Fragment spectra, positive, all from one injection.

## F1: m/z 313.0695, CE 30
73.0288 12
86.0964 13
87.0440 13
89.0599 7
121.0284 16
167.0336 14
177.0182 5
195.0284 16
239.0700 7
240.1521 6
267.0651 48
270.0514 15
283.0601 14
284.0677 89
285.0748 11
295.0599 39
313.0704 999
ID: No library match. Candidate ion formulas, none certain: C9H17N2O8S+ 0.17. Mass differences fit H2O to 295.0599, CH2O2 to 267.0651. By mass alone: 89.0599 C4H9O2+, 87.0440 C4H7O2+, 86.0964 C5H12N+, 73.0288 C3H5O2+. The spectrum may be mixed. Retention time: 416 s.

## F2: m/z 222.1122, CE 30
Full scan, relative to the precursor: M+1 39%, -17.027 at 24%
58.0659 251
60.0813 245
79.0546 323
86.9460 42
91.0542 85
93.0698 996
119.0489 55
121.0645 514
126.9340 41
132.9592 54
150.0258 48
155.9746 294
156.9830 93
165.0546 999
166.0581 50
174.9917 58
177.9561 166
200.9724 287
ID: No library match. No formula scored well. Mass differences fit C5H7NO3 to 93.0698. By mass alone: 121.0645 C8H9O+, 93.0698 C7H9+, 91.0542 C7H7+, 79.0546 C6H7+, 60.0813 C3H10N+. Retention time: 406 s.

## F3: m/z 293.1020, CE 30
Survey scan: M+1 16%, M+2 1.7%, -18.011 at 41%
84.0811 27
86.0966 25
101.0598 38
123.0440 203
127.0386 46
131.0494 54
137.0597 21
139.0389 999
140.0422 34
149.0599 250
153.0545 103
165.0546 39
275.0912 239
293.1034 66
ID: [M+H]+ of C15H16O6; a weak lead is Oc1cc(O)c(CC(O)Cc2ccc(O)c(O)c2)c(O)c1 or something close to it. Class: Linear 1,3-diarylpropanoids. Confidence 0.52. Retention time: 331 s.
Possible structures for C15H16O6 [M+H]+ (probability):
  Oc1cc(O)c(CC(O)Cc2ccc(O)c(O)c2)c(O)c1: 39%
  Oc1cc(O)c(CCC(O)c2cccc(O)c2O)c(O)c1: 5%
  Oc1cc(O)cc(CC(O)Cc2c(O)cc(O)cc2O)c1: 4%
  none of these: 52%
Assigned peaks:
  m/z 293.1034 C15H17O6+ (precursor)
  m/z 275.0912 C15H15O5+ loss of H2O
  m/z 153.0545 C8H9O3+
  m/z 149.0599 C9H9O2+
  m/z 139.0389 C7H7O3+
  m/z 131.0494 C9H7O+
  m/z 127.0386 C6H7O3+
  m/z 123.0440 C7H7O2+

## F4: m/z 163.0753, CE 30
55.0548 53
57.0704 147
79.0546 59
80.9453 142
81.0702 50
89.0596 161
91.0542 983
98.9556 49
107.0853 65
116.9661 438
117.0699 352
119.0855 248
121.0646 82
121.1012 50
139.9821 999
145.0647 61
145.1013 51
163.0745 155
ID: Composition C10H11O2+; not identified further. This scan alone may not settle the call. The spectrum may be mixed. Retention time: 391 s.

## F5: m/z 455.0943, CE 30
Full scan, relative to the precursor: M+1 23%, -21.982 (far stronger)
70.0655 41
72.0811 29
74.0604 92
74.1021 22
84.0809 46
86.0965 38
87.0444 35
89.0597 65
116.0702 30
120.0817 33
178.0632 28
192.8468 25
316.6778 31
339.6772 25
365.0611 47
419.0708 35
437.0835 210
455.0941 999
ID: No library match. No formula scored well. Mass differences fit H2O to 437.0835. By mass alone: 116.0702 C5H10NO2+, 89.0597 C4H9O2+, 87.0444 C4H7O2+, 86.0965 C5H12N+, 84.0809 C5H10N+, 74.0604 C3H8NO+, 72.0811 C4H10N+, 70.0655 C4H8N+. Often a marker: 89.0597 (polyethylene glycol unit), 86.0965 (leucine or isoleucine immonium), 84.0809 (lysine or pipecolate immonium); isomers are possible. Retention time: 422 s.

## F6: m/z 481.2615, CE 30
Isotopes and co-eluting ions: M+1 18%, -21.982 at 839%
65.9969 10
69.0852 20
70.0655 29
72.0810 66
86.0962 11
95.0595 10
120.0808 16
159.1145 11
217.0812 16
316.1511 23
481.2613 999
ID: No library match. No formula scored well. By mass alone: 120.0808 C8H10N+, 86.0962 C5H12N+, 72.0810 C4H10N+, 70.0655 C4H8N+. Often a marker: 120.0808 (phenylalanine immonium), 86.0962 (leucine or isoleucine immonium), 70.0655 (proline immonium); isomers are possible. Retention time: 388 s.

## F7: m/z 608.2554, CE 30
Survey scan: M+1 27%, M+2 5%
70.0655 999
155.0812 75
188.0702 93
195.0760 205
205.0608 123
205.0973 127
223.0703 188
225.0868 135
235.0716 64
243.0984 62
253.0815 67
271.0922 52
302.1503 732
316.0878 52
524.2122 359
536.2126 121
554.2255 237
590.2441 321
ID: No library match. Candidate ion formulas, none certain: C27H38N5O11+ 0.36. Mass differences fit H2O to 590.2441, 3 H2O to 554.2255. By mass alone: 155.0812 C7H11N2O2+, 70.0655 C4H8N+. Often a marker: 70.0655 (proline immonium); isomers are possible. Retention time: 365 s.

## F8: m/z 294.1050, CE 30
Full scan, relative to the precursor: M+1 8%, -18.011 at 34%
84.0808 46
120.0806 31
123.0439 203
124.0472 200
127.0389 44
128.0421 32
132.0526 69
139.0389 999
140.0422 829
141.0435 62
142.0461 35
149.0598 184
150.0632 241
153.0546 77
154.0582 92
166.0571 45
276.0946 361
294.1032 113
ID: Composition C15H17O6+; not identified further. What was isolated is the M+1 isotope of that ion. Retention time: 356 s.

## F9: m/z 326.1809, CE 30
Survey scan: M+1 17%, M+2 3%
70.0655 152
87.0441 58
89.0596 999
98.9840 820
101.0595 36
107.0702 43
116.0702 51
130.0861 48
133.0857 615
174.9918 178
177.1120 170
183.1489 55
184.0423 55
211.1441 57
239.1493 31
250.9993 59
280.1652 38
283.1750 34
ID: Likely formula C13H27NO8 ([M+H]+, ion C13H28NO8+). Confidence 0.72. Retention time: 333 s.
Possible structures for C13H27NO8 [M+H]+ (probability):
  NC(=O)OCCOCCOCCOCCOCCOCCO: 45%
  none of these: 55%
Assigned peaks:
  m/z 177.1120 C8H17O4+
  m/z 130.0861 C6H12NO2+
  m/z 116.0702 C5H10NO2+
  m/z 107.0702 C4H11O3+
  m/z 89.0596 C4H9O2+
  m/z 87.0441 C4H7O2+
  m/z 70.0655 C4H8N+

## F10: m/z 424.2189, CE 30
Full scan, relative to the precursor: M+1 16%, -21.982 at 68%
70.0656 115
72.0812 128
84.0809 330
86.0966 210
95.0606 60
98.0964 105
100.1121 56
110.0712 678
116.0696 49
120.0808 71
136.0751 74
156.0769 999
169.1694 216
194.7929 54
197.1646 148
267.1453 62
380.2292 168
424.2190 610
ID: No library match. No formula scored well. Mass differences fit CO2 to 380.2292. By mass alone: 169.1694 C10H21N2+, 156.0769 C6H10N3O2+, 120.0808 C8H10N+, 110.0712 C5H8N3+, 100.1121 C6H14N+, 98.0964 C6H12N+, 95.0606 C5H7N2+, 86.0966 C5H12N+, 84.0809 C5H10N+, 72.0812 C4H10N+, 70.0656 C4H8N+. Often a marker: 110.0712 (histidine immonium), 86.0966 (leucine or isoleucine immonium), 84.0809 (lysine or pipecolate immonium); isomers are possible. Retention time: 366 s.

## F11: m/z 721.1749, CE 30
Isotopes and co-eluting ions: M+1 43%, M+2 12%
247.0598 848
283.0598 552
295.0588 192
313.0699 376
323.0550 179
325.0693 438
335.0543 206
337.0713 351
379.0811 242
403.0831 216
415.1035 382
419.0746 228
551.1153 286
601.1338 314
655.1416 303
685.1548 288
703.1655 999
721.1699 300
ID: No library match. No formula scored well. Mass differences fit H2O to 703.1655, 2 H2O to 685.1548. Retention time: 406 s.

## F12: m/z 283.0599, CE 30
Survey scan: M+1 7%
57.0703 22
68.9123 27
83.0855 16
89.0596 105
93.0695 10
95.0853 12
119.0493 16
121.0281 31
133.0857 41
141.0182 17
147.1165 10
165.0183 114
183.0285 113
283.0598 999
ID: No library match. Candidate ion formulas, none certain: C16H11O5+ 0.90. The first would be C16H10O5 as [M+H]+. If C16H11O5+: peaks explained: 183.0285 C8H7O5+, 165.0183 C8H5O4+, 141.0182 C6H5O4+, 121.0281 C7H5O2+, 119.0493 C8H7O+. Retention time: 421 s.

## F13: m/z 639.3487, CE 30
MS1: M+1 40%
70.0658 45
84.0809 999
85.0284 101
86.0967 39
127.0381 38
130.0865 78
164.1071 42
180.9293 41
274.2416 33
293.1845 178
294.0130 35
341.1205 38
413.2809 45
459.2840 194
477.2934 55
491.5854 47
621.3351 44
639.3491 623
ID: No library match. No formula scored well. Mass differences fit C6H12O6 to 459.2840. By mass alone: 130.0865 C6H12NO2+, 85.0284 C4H5O2+, 84.0809 C5H10N+. Often a marker: 84.0809 (lysine or pipecolate immonium); isomers are possible. Retention time: 335 s.

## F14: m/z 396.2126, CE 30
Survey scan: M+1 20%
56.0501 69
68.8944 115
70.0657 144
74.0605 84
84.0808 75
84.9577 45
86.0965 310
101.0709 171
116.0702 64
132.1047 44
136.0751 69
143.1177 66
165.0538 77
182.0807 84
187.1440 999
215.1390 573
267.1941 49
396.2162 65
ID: Likely formula C19H29N3O6 ([M+H]+, ion C19H30N3O6+). Class: Polypeptides. Confidence 0.98. Retention time: 333 s.
Possible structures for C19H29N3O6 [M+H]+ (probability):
  Thr-Leu-Tyr, CC(C)CC(NC(=O)C(N)C(C)O)C(=O)NC(Cc1ccc(O)cc1)C(=O)O: 27%
  Thr-Ile-Tyr, CCC(C)C(NC(=O)C(N)C(C)O)C(=O)NC(Cc1ccc(O)cc1)C(=O)O: 11%
  none of these: 62%
Assigned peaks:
  m/z 396.2162 C19H30N3O6+ (precursor)
  m/z 215.1390 C10H19N2O3+
  m/z 187.1440 C9H19N2O2+
  m/z 182.0807 C9H12NO3+
  m/z 165.0538 C9H9O3+
  m/z 143.1177 C7H15N2O+
  m/z 136.0751 C8H10NO+
  m/z 116.0702 C5H10NO2+
  m/z 101.0709 C4H9N2O+
  m/z 86.0965 C5H12N+
  m/z 84.0808 C5H10N+
  m/z 74.0605 C3H8NO+
  m/z 70.0657 C4H8N+
  m/z 56.0501 C3H6N+

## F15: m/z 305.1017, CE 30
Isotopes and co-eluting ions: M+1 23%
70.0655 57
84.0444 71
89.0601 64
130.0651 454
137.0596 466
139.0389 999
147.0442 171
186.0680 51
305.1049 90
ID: [M+H]+ of C16H16O6; a weak lead is Symplocosidin, COc1cc(C2Oc3cc(O)cc(O)c3CC2O)ccc1O or something close to it. Class: Flavonoids. Confidence 0.51. Retention time: 417 s.
Possible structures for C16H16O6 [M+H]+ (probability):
  Symplocosidin, COc1cc(C2Oc3cc(O)cc(O)c3CC2O)ccc1O: 33%
  4'-O-Methylcatechin, COc1ccc(C2Oc3cc(O)cc(O)c3CC2O)cc1O: 10%
  none of these: 57%
Assigned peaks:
  m/z 305.1049 C16H17O6+ (precursor)
  m/z 147.0442 C9H7O2+
  m/z 139.0389 C7H7O3+
  m/z 137.0596 C8H9O2+
  m/z 89.0601 C4H9O2+

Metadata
MS platform: Thermo Scientific Q Exactive Plus
Repository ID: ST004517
